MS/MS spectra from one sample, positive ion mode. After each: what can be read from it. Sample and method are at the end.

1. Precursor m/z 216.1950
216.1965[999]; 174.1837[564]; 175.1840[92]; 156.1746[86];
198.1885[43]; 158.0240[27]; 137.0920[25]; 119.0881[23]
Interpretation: Neutral losses: C2H2O to 174.1837. Low-mass fragments fit 174.1837 C10H24NO+, 156.1746 C10H22N+. Candidate ion formulas, none certain: C12H26NO2+ (score 0.30, explains 43%). tR 4.5 min.

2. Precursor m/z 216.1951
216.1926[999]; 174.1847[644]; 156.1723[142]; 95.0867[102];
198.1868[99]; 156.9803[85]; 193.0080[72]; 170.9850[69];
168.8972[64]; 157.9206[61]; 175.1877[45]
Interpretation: Neutral losses: C2H2O to 174.1847, C2H4O2 to 156.1723. Low-mass fragments fit 174.1847 C10H24NO+. Candidate ion formulas, none certain: C12H26NO2+ (score 0.24, explains 24%). tR 4.5 min.

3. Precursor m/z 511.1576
511.1574[999] (precursor); 149.0227[278] (C8H5O3+); 265.1060[221] (C14H17O5+); 207.0644[102] (C11H11O4+);
287.0876[81] (C14H16NaO5+); 150.0216[35]; 191.1427[34] (C13H19O+); 456.9837[31];
83.0506[30]; 273.1851[29] (C18H25O2+); 335.9966[27]; 155.0978[26];
266.1147[25]; 454.7268[24]; 119.0836[23]; 252.1867[23];
255.1628[23]; 326.7137[23]; 162.0892[21]; 147.1191[21];
205.1303[21]; 189.0546[20] (C11H9O3+); 318.1837[20]; 439.7401[20];
463.0928[20]; 436.1947[19]; 338.6938[18]; 433.2766[18];
143.0457[18] (C8H8NaO+); 466.1982[18]; 492.2864[18]; 508.2716[18];
216.1340[17]; 99.0412[16] (C3H8NaO2+); 145.0999[16] (C11H13+); 298.9821[16]
Interpretation: Tentative composition C25H28NaO10+. Estimated probability 0.83. tR 4.4 min.

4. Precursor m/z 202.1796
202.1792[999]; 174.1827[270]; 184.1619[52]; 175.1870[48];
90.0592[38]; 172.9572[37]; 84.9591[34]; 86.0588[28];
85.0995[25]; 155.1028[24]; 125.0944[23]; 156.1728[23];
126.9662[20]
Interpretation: Composition C11H24NO2+; not identified further. A better scan would help confirm this. tR 4.3 min.

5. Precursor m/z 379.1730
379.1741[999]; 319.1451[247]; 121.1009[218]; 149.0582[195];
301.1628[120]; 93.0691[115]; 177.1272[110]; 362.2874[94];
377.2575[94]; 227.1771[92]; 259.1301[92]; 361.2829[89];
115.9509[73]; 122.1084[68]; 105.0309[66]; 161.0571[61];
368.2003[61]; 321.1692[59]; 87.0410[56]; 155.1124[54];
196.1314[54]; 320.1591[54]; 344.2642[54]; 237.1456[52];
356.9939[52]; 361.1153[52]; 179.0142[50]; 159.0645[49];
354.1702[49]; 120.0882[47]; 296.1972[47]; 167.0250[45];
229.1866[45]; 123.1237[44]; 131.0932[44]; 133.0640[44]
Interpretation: Low-mass fragments fit 121.1009 C9H13+, 93.0691 C7H9+. tR 4.6 min.

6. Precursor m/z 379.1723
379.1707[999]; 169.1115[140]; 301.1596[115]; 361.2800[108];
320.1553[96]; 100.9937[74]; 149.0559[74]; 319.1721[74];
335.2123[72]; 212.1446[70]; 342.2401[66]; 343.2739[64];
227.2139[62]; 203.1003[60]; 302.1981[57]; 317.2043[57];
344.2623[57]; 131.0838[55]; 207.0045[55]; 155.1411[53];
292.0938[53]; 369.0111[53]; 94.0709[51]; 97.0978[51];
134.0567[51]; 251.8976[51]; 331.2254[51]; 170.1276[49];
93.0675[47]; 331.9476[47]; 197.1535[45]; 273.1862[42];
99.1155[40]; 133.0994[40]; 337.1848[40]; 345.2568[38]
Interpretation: Tentative composition C18H28NaO7+. A better scan would help confirm this. tR 4.5 min.

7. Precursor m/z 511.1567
511.1557[999] (precursor); 149.0218[687] (C8H5O3+); 265.1064[255] (C14H17O5+); 207.0641[219] (C11H11O4+);
324.1458[68]; 191.1452[63]; 453.2131[63]; 197.1196[59];
419.2572[59]; 187.1528[56]; 287.0840[56]; 160.0488[52];
345.1949[52]; 190.0580[49]; 309.0648[46]; 256.0526[45];
265.0677[45]; 450.9547[45]; 476.3063[45]; 266.1385[43];
439.1779[43]; 151.0296[42]; 208.0676[42]; 121.1020[40];
262.1013[40]; 333.9323[40]; 382.9954[40]; 439.2208[40];
462.2517[40]; 146.0856[39]; 83.0094[37] (C2H4NaO2+); 266.1109[37];
322.0445[37]; 457.2869[37]; 175.0033[36]; 255.1474[34]
Interpretation: Tentative composition C25H28NaO10+. Estimated probability 0.58. tR 4.4 min.

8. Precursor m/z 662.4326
662.4334[999] (precursor); 143.1063[839] (C8H15O2+); 89.0596[173] (C4H9O2+); 645.3940[111];
660.8937[101]; 215.0859[87]; 659.8720[82]; 660.3947[82];
332.9435[72]; 90.0611[67]; 130.0768[63]; 545.3596[59];
653.3573[59]; 267.0209[55]; 383.1170[55]; 515.2889[55];
442.7380[53]; 87.0441[51] (C4H7O2+); 318.1052[50]; 658.8646[50];
579.1301[48]; 134.0866[46]; 310.1310[46]; 622.9896[46];
647.3837[46]; 659.1826[46]; 129.0561[45]; 646.3479[45];
377.0807[43]; 342.9452[42]; 601.3254[42]; 311.1675[40] (C13H27O8+);
342.2640[40] (C19H36NO4+); 348.0135[40]; 379.1300[40]; 397.2421[40] (C18H37O9+)
Interpretation: Tentative composition C30H64NO14+. A better scan would help confirm this. Estimated probability 0.89. tR 4.4 min.

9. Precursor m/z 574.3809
143.1063[999] (C8H15O2+); 574.3817[493] (precursor); 557.3503[248] (C26H53O12+ (loss of NH3)); 89.0599[183] (C4H9O2+);
177.1128[110] (C11H15NO+•); 144.1107[108]; 133.0820[89]; 309.1908[73] (C14H29O7+);
572.2864[66]; 315.1706[65]; 153.2003[58]; 511.8132[58];
559.3528[58]; 456.0729[52]; 434.2227[51] (C16H36NO12+); 197.0773[49];
239.1485[49] (C10H23O6+); 435.0576[49]; 353.1928[48]; 393.0967[48];
558.3357[48]; 526.0148[46]; 225.9455[45]; 302.9917[44];
178.1087[42]; 289.1696[42]; 361.1191[42]
Interpretation: [M+NH4]+ of C26H52O12; best candidate, uncertain: CCCCCC(=O)OCCOCCOCCOCCOCCOCCOCCOCCOCCOCCO. A better scan would help confirm this. Estimated probability 0.61. tR 4.3 min.
Ranked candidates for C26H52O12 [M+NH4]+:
CCCCCC(=O)OCCOCCOCCOCCOCCOCCOCCOCCOCCOCCO, p=61%
CCC(C)(C)C(=O)OCCOCCOCCOCCOCCOCCOCCOCCOCCOCCO, p=3%
something else, p=36%

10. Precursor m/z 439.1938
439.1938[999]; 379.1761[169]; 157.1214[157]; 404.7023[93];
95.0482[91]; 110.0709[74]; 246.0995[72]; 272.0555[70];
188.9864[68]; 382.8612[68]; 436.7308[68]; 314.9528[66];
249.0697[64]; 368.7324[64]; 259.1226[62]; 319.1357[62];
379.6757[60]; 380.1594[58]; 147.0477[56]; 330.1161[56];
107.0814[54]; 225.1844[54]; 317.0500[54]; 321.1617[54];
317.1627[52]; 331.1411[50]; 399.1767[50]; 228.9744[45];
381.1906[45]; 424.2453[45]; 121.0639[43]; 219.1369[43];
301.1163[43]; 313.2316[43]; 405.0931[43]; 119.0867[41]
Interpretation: Composition C20H32NaO9+; not identified further. A better scan would help confirm this. tR 4.5 min.

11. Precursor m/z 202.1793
202.1795[999] (precursor); 174.1845[242] (C10H24NO+ (loss of CO)); 184.1684[86] (C11H22NO+ (loss of H2O)); 156.1796[23];
184.2036[16]; 133.0522[12]; 90.0560[10]; 175.1811[10]
Interpretation: Ion C11H24NO2+, likely [M+H]+ of C11H23NO2; structure open. A better scan would help confirm this. Estimated probability 0.82. tR 4.4 min.
Ranked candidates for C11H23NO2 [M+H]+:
11-aminoundecanoicacid, NCCCCCCCCCCC(=O)O, p=34%
3-hydroxyundecanamide, CCCCCCCCC(O)CC(N)=O, p=3%
something else, p=63%

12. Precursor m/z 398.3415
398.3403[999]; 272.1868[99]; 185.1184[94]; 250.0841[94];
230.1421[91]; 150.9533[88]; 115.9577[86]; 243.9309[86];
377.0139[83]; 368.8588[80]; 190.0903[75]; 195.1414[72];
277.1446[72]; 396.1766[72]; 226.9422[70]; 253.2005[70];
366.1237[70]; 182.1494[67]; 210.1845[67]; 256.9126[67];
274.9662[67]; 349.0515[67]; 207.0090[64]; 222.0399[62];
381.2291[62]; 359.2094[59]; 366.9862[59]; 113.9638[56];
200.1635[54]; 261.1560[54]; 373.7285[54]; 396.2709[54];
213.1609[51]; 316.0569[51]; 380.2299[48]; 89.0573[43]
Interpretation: Tentative composition C27H44NO+. tR 4.4 min.

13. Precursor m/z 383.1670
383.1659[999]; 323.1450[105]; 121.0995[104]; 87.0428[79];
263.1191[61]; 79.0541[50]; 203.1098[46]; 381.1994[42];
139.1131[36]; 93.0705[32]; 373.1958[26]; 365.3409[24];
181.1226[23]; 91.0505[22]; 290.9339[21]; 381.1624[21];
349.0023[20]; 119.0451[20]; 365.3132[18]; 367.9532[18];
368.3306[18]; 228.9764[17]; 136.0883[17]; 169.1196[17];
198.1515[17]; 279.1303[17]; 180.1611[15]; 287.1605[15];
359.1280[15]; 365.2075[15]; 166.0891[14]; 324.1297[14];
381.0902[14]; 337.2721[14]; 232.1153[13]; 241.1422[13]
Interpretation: Tentative composition C17H28NaO8+. tR 4.6 min.

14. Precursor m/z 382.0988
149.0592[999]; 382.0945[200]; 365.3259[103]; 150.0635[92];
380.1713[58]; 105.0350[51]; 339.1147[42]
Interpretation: Not annotated. tR 4.5 min.

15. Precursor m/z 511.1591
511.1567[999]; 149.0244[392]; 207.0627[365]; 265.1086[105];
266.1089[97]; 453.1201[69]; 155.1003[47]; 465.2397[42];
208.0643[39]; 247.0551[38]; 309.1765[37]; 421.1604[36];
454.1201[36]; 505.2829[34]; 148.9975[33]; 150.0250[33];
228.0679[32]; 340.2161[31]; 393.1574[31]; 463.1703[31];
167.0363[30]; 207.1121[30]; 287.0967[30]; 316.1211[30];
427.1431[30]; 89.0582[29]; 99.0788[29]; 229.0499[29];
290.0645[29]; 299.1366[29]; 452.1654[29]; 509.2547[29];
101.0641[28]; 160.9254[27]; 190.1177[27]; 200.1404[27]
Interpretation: Tentative composition C25H28NaO10+. A better scan would help confirm this. tR 4.5 min.

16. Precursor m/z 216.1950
216.1937[999] (precursor); 174.1840[665] (C10H24NO+ (loss of C2H2O)); 175.1866[234]; 90.9796[154];
192.0932[117]; 156.1741[107] (C10H22N+ (loss of C2H4O2)); 139.0383[94]; 198.1819[90];
207.9590[90]; 139.1111[87] (C9H15O+ (loss of C3H11NO)); 87.0430[70] (C4H7O2+); 137.0240[53]
Interpretation: Ion C12H26NO2+, likely [M+H]+ of C12H25NO2; structure open. A better scan would help confirm this. Estimated probability 0.93. tR 4.5 min.
Ranked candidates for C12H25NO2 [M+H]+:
CCCCCCCCN(CCO)C(C)=O (in silico), p=18%
something else, p=82%

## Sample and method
Organism: Homo sapiens
Mass spectrometer: maXis impact HD
Sample metadata: extract: 90% ethanol-water; material: stool (fecal swab); method: reverse-phase C18 LC-MS, maXis Impact HD qTOF
Project: American Gut Phase 1 - Metabolomics
